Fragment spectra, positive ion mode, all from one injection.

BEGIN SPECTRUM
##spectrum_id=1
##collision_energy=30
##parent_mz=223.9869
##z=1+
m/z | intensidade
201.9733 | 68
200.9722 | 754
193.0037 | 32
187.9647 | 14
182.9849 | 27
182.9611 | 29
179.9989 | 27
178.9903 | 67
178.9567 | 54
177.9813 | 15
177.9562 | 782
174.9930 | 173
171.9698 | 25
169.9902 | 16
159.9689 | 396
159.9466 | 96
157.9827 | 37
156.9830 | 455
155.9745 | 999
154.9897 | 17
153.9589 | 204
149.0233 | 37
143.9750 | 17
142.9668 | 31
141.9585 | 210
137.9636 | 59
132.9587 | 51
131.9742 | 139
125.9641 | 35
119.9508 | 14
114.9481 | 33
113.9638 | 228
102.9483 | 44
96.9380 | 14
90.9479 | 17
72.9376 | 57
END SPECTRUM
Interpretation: Likely inorganic or metal-containing ion. Retention 0.5 min.

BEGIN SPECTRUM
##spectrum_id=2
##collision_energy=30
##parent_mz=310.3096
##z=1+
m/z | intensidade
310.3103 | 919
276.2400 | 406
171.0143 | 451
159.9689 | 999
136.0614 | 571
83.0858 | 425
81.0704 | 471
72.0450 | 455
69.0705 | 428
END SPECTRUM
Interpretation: Tentative composition C20H40NO+. Retention 0.6 min.

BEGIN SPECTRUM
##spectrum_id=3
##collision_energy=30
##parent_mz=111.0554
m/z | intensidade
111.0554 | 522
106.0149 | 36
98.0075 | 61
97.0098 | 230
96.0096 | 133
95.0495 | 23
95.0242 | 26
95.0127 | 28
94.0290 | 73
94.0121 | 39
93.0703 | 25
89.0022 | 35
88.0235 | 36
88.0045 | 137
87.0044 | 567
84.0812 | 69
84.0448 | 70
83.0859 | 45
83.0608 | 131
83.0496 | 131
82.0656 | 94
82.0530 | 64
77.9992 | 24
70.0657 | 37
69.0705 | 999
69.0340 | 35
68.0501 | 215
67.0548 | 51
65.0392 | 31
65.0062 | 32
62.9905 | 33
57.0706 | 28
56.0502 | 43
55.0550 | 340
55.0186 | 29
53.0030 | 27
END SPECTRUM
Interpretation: Tentative composition C5H7N2O+. This spectrum alone may not be enough to confirm it. Much of the strong signal is not assigned to this ion. The spectrum may be mixed. Retention 0.7 min.

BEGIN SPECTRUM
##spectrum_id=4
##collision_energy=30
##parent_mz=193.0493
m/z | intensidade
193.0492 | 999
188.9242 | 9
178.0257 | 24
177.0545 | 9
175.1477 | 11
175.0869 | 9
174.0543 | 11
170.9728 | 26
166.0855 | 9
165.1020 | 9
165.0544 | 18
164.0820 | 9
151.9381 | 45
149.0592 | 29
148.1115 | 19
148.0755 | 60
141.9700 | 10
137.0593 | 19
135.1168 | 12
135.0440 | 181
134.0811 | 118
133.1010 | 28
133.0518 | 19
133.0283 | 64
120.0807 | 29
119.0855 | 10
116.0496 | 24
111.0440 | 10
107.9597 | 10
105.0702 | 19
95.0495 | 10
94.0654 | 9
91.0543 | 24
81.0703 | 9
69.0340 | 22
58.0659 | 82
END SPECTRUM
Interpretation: Losses from the precursor: CO to 165.0544, CO2 to 149.0592, C2H4O2 to 133.0283. Low-mass fragments fit 116.0496 C8H6N+, 111.0440 C6H7O2+, 105.0702 C8H9+, 95.0495 C6H7O+, 91.0543 C7H7+, 81.0703 C6H9+, 69.0340 C4H5O+. Retention 0.7 min.

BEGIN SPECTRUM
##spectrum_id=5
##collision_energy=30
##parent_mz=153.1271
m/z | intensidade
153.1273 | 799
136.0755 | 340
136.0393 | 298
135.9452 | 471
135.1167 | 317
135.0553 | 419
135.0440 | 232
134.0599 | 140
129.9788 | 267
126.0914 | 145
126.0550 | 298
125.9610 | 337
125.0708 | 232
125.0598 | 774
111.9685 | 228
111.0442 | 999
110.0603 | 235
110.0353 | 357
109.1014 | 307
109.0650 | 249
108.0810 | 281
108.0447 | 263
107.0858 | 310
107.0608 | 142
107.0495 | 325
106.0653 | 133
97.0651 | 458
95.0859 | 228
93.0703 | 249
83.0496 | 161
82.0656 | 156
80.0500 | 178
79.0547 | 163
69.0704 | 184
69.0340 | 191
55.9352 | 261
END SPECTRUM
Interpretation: Ion formula C10H17O+; adduct and structure open. The spectrum may be mixed. Retention 0.8 min.

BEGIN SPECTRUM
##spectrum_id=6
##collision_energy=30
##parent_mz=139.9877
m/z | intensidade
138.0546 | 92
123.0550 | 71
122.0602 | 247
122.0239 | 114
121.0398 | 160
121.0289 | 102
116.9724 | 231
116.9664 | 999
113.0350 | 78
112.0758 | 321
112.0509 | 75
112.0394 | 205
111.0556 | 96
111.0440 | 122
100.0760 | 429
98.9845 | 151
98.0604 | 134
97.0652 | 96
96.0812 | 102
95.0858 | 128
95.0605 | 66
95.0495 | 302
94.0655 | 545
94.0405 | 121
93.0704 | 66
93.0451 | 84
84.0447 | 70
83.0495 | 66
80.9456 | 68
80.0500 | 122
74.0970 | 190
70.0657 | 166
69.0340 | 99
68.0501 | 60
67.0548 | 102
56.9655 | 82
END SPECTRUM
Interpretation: Unknown. The spectrum may be mixed. Retention 0.9 min.

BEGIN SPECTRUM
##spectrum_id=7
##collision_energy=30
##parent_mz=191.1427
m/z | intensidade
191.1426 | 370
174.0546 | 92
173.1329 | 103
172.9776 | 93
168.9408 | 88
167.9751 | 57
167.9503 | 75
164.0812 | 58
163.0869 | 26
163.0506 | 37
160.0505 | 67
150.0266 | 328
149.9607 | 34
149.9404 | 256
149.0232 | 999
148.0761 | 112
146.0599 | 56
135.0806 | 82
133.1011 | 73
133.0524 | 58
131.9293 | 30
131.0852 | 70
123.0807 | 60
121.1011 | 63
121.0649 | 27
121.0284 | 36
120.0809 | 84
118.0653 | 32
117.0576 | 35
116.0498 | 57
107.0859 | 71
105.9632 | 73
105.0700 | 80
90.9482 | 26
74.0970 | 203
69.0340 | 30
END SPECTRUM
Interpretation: Tentative composition C13H19O+. Much of the strong signal is not assigned to this ion. The spectrum may be mixed. Retention 1.0 min.

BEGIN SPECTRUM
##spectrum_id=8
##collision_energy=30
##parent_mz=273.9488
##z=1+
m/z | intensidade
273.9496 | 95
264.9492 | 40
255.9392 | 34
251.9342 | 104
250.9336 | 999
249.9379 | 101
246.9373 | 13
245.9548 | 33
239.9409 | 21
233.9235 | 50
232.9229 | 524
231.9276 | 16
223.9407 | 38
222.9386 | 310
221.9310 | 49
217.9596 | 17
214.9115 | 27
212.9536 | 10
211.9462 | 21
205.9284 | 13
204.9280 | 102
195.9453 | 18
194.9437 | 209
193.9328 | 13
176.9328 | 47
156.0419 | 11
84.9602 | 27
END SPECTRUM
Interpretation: Likely inorganic or metal-containing ion. Retention 1.2 min.

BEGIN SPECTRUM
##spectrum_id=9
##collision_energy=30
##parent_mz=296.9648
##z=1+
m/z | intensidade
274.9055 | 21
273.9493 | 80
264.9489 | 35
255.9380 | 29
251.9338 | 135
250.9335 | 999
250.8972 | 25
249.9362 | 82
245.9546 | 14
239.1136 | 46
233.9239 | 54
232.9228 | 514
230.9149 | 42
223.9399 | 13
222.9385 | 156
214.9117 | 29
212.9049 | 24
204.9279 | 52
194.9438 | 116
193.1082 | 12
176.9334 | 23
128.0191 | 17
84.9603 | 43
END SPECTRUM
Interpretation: Likely inorganic or metal-containing ion. Retention 1.2 min.

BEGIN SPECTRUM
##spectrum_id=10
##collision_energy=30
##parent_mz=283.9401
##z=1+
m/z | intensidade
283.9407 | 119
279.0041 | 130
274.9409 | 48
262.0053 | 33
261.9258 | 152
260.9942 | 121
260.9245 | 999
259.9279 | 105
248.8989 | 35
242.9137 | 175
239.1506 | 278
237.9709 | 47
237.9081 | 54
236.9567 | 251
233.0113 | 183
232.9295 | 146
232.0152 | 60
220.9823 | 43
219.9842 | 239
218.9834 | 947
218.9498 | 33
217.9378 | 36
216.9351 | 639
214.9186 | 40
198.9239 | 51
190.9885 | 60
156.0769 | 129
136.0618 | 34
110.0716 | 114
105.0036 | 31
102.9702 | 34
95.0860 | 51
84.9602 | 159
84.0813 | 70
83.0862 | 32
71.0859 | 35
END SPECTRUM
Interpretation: Likely inorganic or metal-containing ion. Retention 1.2 min.

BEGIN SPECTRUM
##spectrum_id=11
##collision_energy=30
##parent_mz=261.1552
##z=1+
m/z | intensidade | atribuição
261.1566 | 187 | C10H21N4O4+ precursor
244.1280 | 160 | 
231.9913 | 32 | 
226.1194 | 77 | C10H16N3O3+ loss of H2O + NH3
216.1347 | 31 | 
213.9802 | 108 | 
209.0919 | 135 | 
202.0585 | 42 | 
200.9714 | 33 | 
193.0818 | 19 | 
193.0350 | 223 | 
192.0803 | 97 | 
177.0607 | 37 | 
175.1184 | 21 | 
165.0112 | 18 | 
164.8638 | 16 | 
157.0977 | 28 | 
150.0401 | 18 | 
149.0237 | 21 | 
147.1126 | 469 | C6H15N2O2+ loss of C4H6N2O2
130.0864 | 290 | C6H12NO2+ loss of C4H9N3O2
129.1023 | 646 | C6H13N2O+ loss of C4H8N2O3
128.0712 | 63 | C6H10NO2+ loss of C4H11N3O2
114.0556 | 70 | C5H8NO2+ loss of C5H13N3O2
104.1078 | 20 | 
101.1079 | 86 | C5H13N2+ loss of C5H8N2O4
98.0605 | 22 | 
87.0559 | 18 | 
84.0812 | 999 | C5H10N+ loss of C5H11N3O4
74.0241 | 18 | 
70.0660 | 116 | C4H8N+ loss of C6H13N3O4
70.0296 | 23 | 
59.0886 | 20 | 
END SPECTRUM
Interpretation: [M+H]+ of C10H20N4O4; a weak lead is Asparaginyl-Lysine, NCCCCC(NC(=O)C(N)CC(N)=O)C(=O)O or something close to it. Likely class: Carboxylic acids and derivatives. Retention 1.3 min.
Possible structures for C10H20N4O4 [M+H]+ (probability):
Asparaginyl-Lysine, NCCCCC(NC(=O)C(N)CC(N)=O)C(=O)O (62%)
none of these (38%)

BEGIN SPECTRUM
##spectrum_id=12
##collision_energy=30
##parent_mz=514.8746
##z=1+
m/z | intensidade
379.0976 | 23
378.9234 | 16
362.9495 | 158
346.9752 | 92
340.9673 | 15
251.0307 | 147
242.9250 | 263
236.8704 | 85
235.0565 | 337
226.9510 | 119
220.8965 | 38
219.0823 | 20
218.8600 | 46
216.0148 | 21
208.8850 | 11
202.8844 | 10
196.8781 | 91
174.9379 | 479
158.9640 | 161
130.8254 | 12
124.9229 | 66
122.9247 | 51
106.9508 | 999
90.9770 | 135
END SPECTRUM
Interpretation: Likely inorganic or metal-containing ion. Retention 1.4 min.

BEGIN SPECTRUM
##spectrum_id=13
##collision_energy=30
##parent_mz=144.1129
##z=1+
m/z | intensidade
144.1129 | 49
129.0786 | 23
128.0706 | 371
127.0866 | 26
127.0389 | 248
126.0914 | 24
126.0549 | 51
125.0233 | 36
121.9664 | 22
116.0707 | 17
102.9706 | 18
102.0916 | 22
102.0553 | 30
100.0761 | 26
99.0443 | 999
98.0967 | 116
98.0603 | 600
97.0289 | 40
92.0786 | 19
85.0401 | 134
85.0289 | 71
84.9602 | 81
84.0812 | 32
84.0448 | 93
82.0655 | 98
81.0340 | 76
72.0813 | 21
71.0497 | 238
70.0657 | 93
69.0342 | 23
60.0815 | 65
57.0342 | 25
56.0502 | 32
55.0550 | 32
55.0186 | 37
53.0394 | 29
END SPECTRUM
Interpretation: Tentative composition C6H14N3O+. Retention 1.4 min.

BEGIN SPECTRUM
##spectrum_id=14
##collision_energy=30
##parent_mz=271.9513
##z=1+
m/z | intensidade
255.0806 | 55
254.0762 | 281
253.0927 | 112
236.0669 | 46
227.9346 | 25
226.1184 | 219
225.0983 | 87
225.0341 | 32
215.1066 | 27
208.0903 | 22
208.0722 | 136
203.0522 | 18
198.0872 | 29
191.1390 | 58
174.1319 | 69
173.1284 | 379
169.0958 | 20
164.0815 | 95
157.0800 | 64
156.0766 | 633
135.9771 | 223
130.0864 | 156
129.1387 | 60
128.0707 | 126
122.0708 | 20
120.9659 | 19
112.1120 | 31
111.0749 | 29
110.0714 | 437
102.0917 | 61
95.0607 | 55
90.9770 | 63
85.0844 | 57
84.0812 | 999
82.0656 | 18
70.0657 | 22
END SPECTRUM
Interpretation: Unassigned. Retention 1.4 min.

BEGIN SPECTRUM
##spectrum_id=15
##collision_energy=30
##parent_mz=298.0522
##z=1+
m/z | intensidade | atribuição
298.0522 | 59 | C8H16N3O5S2+ precursor
241.0305 | 17 | 
236.0235 | 11 | 
235.0202 | 158 | C7H11N2O3S2+ loss of CH5NO2
209.0050 | 13 | 
198.1238 | 14 | 
195.0257 | 44 | C5H11N2O2S2+ loss of C3H5NO3
179.0484 | 60 | C5H11N2O3S+ loss of C3H5NO2S
178.0362 | 34 | 
177.9994 | 31 | 
177.0327 | 999 | C5H9N2O3S+ loss of C3H7NO2S
169.0947 | 13 | 
162.0218 | 20 | 
160.0059 | 16 | 
153.9988 | 37 | 
151.9832 | 72 | C3H6NO2S2+ loss of C5H10N2O3
145.0606 | 56 | C5H9N2O3+ loss of C3H7NO2S2
136.0617 | 264 | 
131.9934 | 16 | 
131.0450 | 107 | C4H7N2O3+ loss of C4H9NO2S2
130.0861 | 10 | 
130.0498 | 440 | C5H8NO3+ loss of C3H8N2O2S2
122.0271 | 220 | C3H8NO2S+ loss of C5H8N2O3S
120.1019 | 17 | 
120.0113 | 28 | 
113.0348 | 12 | 
112.0394 | 77 | C5H6NO2+ loss of C3H10N2O3S2
102.0917 | 43 | C5H12NO+ loss of C3H4N2O4S2
99.0555 | 16 | 
92.0168 | 37 | 
85.0400 | 16 | 
84.0448 | 29 | 
76.0398 | 12 | 
76.0219 | 11 | 
74.0241 | 25 | 
55.0184 | 19 | 
END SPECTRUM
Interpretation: Likely Cystinylglycine, NC(CSSCC(N)C(=O)NCC(=O)O)C(=O)O or a close isomer (C8H15N3O5S2, [M+H]+). Likely class: Carboxylic acids and derivatives. Retention 1.4 min.
Possible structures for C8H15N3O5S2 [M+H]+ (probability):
Cystinylglycine, NC(CSSCC(N)C(=O)NCC(=O)O)C(=O)O (89%)
none of these (11%)

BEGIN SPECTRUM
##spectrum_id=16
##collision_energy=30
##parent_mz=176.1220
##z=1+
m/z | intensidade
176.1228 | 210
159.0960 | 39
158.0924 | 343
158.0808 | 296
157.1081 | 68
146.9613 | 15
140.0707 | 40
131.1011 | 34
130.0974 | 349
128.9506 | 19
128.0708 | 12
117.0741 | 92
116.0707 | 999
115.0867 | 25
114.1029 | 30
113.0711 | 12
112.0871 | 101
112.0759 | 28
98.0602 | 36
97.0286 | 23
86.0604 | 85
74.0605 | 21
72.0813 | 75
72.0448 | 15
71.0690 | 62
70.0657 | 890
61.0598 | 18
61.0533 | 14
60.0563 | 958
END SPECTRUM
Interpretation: [M+H]+ of C6H14N4O2; best candidate, uncertain: Arginine, NC(N)=NCCCC(N)C(=O)O. Likely class: Carboxylic acids and derivatives. The selected precursor is its M+1 isotope peak. Retention 1.4 min.

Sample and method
Organism or sample type: Mus musculus
Acquired on: Thermo Q Exactive Orbitrap
Time: day 21 after surgery
Treatment: sham surgery
Method: positive mode
Strain: C57BL/6
Material: kidney
Data set: The metabolomic resetting effect of FG4592 in AKI to CKD transition-day 21
